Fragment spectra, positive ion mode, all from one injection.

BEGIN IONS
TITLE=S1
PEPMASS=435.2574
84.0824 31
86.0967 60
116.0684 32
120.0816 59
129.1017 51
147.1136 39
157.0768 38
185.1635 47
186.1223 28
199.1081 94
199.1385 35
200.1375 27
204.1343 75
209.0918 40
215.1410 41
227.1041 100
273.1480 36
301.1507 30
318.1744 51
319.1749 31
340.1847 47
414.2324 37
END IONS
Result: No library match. No confident formula. By mass alone: 120.0816 C8H10N+, 86.0967 C5H12N+. Elutes at 176 s.

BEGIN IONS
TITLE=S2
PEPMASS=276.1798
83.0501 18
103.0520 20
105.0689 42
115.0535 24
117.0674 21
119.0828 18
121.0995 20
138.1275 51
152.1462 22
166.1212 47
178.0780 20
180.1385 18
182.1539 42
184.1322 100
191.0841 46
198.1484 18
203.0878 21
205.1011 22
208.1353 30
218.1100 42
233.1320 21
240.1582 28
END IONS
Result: Best ion formula, uncertain: C13H26NO5+. Elutes at 194 s.

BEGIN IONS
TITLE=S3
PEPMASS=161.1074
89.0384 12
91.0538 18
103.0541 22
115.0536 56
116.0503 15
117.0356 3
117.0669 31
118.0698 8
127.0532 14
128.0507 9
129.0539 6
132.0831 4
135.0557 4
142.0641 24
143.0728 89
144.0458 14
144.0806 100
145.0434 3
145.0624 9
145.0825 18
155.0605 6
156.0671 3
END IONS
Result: [M+H]+ of C10H12N2, probably Tryptamine, NCCc1c[nH]c2ccccc12. Elutes at 69 s.
Peak assignments: 89.0384 = C7H5+ (C3H8N2 lost); 91.0538 = C7H7+ (C3H6N2 lost); 103.0541 = C8H7+ (C2H6N2 lost); 115.0536 = C9H7+ (CH6N2 lost); 116.0503 = C8H6N+ (C2H7N lost); 143.0728 = C10H9N+•; 144.0806 = C10H10N+ (NH3 lost)
Possible structures for C10H12N2 [M+H]+ (probability): Tryptamine, NCCc1c[nH]c2ccccc12 (81%); something else (19%)

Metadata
Species: Mus musculus
Acquired on: maXis
Study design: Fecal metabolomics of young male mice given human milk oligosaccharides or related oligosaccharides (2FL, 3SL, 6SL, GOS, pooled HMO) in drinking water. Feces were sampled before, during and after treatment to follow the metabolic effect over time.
Time: day of treatment: d3
Method: C18 reverse phase, positive ESI LC-MS/MS
Material: feces
Treatment: drinking water only (control)
Treatment stage: Treatment
